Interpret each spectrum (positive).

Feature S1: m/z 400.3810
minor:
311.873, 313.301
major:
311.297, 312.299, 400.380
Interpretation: Tentatively 2-hydroxyethyl-dimethyl-(2-octadecanoyloxyethyl)azanium, CCCCCCCCCCCCCCCCCC(=O)OCC[N+](C)(C)CCO or a related isomer (C24H50NO3, [M]+). Observed at 8.4 min.
Fragment ions: 400.380: C24H50NO3+ (precursor) | 311.297: C20H39O2+
Possible structures for C24H50NO3 [M]+ (probability): 2-hydroxyethyl-dimethyl-(2-octadecanoyloxyethyl)azanium, CCCCCCCCCCCCCCCCCC(=O)OCC[N+](C)(C)CCO 0.59 | none of these 0.41

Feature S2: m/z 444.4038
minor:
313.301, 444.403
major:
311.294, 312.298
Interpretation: Ion formula probably C26H54NO4+. Observed at 8.7 min.
Fragment ions: 444.403: C26H54NO4+ (precursor) | 311.294: C20H39O2+
Possible structures for C26H54NO4 [M]+ (probability): CCCCCCCCCCCCCCCCCC(=O)OCC[N+](C)(C)CCOCCO (in silico) 0.11 | none of these 0.89

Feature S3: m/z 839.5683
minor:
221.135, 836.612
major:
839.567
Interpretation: Ion formula probably C41H84NaO15+. This scan alone may not settle the call. Observed at 8.7 min.
Fragment ions: 839.567: C41H84NaO15+ (precursor) | 221.135: C17H17+
Possible structures for C41H84O15 [M+Na]+ (probability): CCCCCCCCCCCCCOCCOCCOCCOCCOCCOCCOCCOCCOCCOCCOCCOCCOCCOCCO 0.29 | CC(C)CCCCCCCCCCOCCOCCOCCOCCOCCOCCOCCOCCOCCOCCOCCOCCOCCOCCO 0.03 | none of these 0.68

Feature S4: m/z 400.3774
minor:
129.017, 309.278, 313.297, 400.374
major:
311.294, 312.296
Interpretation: Tentatively 2-hydroxyethyl-dimethyl-(2-octadecanoyloxyethyl)azanium, CCCCCCCCCCCCCCCCCC(=O)OCC[N+](C)(C)CCO or a related isomer (C24H50NO3, [M]+). Observed at 8.8 min.
Fragment ions: 400.374: C24H50NO3+ (precursor) | 311.294: C20H39O2+
Possible structures for C24H50NO3 [M]+ (probability): 2-hydroxyethyl-dimethyl-(2-octadecanoyloxyethyl)azanium, CCCCCCCCCCCCCCCCCC(=O)OCC[N+](C)(C)CCO 0.59 | none of these 0.41

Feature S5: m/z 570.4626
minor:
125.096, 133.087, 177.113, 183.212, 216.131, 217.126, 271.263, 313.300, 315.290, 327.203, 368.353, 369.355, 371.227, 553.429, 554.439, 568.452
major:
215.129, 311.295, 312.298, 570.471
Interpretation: Likely formula C29H60O9 ([M+NH4]+, ion C29H64NO9+). Likely class: Organooxygen compounds. This scan alone may not settle the call. Observed at 8.9 min.
Fragment ions: 553.429: C29H61O9+ | 371.227: C16H35O9+ | 311.295: C20H39O2+ | 215.129: C11H19O4+ | 183.212: C13H27+ | 177.113: C8H17O4+ | 133.087: C6H13O3+
Possible structures for C29H60O9 [M+NH4]+ (probability): CCCCCCCCCCCCCOCCOCCOCCOCCOCCOCCOCCOCCO 0.25 | CC(C)CCCCCCCCCCOCCOCCOCCOCCOCCOCCOCCOCCO 0.09 | none of these 0.66

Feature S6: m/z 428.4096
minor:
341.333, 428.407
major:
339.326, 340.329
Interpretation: Likely formula C26H54NO3 ([M]+, ion C26H54NO3+). Observed at 9.2 min.
Fragment ions: 428.407: C26H54NO3+ (precursor) | 339.326: C22H43O2+
Possible structures for C26H54NO3 [M]+ (probability): CCCCCCCCCCCCCCCCCCCC(=O)OCC[N+](C)(C)CCO (in silico) 0.17 | none of these 0.83

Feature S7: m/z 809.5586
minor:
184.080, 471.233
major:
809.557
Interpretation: Composition C40H82NaO14+; not identified further. This ion alone may not settle the call. Observed at 9.3 min.

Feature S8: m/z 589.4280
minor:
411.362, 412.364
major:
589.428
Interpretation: Likely formula C30H62O9 ([M+Na]+, ion C30H62NaO9+). This ion alone may not settle the call. Observed at 9.4 min.

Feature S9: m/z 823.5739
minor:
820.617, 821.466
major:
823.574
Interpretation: Ion formula probably C41H84NaO14+. This ion alone may not settle the call. Observed at 9.7 min.

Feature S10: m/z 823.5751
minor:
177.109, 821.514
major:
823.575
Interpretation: Ion formula probably C41H84NaO14+. This ion alone may not settle the call. Observed at 9.7 min.

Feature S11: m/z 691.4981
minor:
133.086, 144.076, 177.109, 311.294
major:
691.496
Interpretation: Likely formula C35H72O11 ([M+Na]+, ion C35H72NaO11+). This scan alone may not settle the call. Observed at 9.8 min.
Fragment ions: 691.496: C35H72NaO11+ (precursor) | 311.294: C20H39O2+ | 133.086: C6H13O3+
Possible structures for C35H72O11 [M+Na]+ (probability): CCCCCCCCCCCCCCCOCCOCCOCCOCCOCCOCCOCCOCCOCCOCCO 0.32 | CCCCCCCCCCCCCOCCOCCOCCOCCOCCOCCOCCOCCOCCOCCOCC 0.06 | CCCCCCCCCCCCOCC(C)OCC(C)OCC(C)OCCOCCOCCOCCOCCOCCOCCO 0.03 | none of these 0.59

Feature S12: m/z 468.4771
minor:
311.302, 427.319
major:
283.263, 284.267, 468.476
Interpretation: Ion formula probably C30H62NO2+. Observed at 10.1 min.
Fragment ions: 468.476: C30H62NO2+ (precursor) | 283.263: C18H35O2+

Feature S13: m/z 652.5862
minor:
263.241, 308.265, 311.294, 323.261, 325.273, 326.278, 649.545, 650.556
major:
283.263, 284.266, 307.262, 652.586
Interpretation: Likely formula C40H74O5 ([M+NH4]+, ion C40H78NO5+). Observed at 10.5 min.
Fragment ions: 652.586: C40H78NO5+ (precursor) | 325.273: C20H37O3+ | 311.294: C20H39O2+ | 307.262: C20H35O2+ | 283.263: C18H35O2+
Possible structures for C40H74O5 [M+NH4]+ (probability): CCCCCC=CCC=CCCCCCCCC(=O)OCCOCCOC(=O)CCCCCCCCCCCCCCCCC (in silico) 0.16 | none of these 0.84

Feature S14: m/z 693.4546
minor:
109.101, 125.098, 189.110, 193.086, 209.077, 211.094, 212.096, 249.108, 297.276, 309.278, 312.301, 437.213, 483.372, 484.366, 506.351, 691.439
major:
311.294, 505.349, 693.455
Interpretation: Ion formula probably C37H66NaO10+. Observed at 10.8 min.
Fragment ions: 693.455: C37H66NaO10+ (precursor) | 483.372: C28H51O6+ | 437.213: C21H34NaO8+ | 311.294: C20H39O2+ | 297.276: C19H37O2+ | 249.108: C12H18NaO4+ | 209.077: C9H14NaO4+ | 193.086: C11H13O3+ | 189.110: C9H17O4+

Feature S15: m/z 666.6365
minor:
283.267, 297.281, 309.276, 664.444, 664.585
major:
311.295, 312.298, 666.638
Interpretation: Ion formula probably C42H84NO4+. Observed at 10.8 min.
Fragment ions: 666.638: C42H84NO4+ (precursor) | 311.295: C20H39O2+ | 309.276: C20H37O2+ | 297.281: C19H37O2+
Possible structures for C42H84NO4 [M]+ (probability): dimethylbis[2-(octadecanoyloxy)ethyl]azanium, CCCCCCCCCCCCCCCCCC(=O)OCC[N+](C)(C)CCOC(=O)CCCCCCCCCCCCCCCCC 0.30 | none of these 0.70

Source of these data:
Study organism: Homo sapiens
Instrument: maXis
Health: no asthma
Material: child mattress dust
Project: Mattress Dust
Tags: asthma
